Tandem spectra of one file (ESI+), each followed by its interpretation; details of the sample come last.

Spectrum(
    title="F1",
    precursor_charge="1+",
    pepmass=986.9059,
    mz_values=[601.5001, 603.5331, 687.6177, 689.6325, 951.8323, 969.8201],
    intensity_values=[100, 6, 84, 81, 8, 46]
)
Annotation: The ion is C63H120NO6+. This scan alone may not settle the call. Retention 1760 s.

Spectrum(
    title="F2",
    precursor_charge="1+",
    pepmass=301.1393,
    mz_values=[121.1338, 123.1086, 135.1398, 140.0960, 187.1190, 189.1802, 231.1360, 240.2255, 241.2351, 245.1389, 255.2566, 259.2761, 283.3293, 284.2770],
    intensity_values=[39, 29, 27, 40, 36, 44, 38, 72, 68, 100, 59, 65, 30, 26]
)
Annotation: Ion formula probably C16H22NaO4+. This scan alone may not settle the call. Retention 1762 s.

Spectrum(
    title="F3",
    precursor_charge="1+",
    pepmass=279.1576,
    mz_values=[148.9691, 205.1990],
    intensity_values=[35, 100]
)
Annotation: Ion formula probably C16H23O4+. Some main peaks are unassigned, so the spectrum may be mixed. Retention 1771 s.

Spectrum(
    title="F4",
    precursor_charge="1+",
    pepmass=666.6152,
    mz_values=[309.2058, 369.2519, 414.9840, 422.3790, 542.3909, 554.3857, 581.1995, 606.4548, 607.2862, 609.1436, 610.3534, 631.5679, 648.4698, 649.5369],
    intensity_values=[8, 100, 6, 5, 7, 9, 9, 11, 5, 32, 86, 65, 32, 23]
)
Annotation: Ion formula probably C45H80NO2+. This scan alone may not settle the call. Some main peaks are unassigned, so the spectrum may be mixed. Retention 1772 s.

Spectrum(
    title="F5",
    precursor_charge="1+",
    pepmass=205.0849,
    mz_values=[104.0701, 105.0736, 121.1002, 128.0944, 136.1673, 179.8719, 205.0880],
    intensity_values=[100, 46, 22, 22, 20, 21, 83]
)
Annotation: No confident formula. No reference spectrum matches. Retention 1776 s.

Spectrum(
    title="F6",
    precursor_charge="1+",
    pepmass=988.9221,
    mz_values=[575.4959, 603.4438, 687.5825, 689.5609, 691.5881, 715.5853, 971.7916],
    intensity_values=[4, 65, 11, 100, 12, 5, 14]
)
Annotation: Ion formula probably C63H122NO6+. Some main peaks are unassigned, so the spectrum may be mixed. Retention 1785 s.

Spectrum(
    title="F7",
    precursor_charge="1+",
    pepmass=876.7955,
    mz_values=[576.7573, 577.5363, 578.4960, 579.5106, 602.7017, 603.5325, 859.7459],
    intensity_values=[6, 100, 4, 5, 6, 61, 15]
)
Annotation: The ion is C55H106NO6+. This scan alone may not settle the call. Retention 1792 s.

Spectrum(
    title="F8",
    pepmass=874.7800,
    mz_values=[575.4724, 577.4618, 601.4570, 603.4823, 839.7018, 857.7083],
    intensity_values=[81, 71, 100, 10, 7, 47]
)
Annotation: Ion formula probably C55H104NO6+. This scan alone may not settle the call. Some main peaks are unassigned, so the spectrum may be mixed. Retention 1793 s.

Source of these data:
Sample origin: Homo sapiens
Instrument: LTQ Velos ETD
Preparation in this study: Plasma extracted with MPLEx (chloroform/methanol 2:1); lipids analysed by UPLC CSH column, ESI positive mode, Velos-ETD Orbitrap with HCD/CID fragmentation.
Method: LC-MS/MS lipidomics, positive mode
Clinical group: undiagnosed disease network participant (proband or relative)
Material: blood plasma
Study: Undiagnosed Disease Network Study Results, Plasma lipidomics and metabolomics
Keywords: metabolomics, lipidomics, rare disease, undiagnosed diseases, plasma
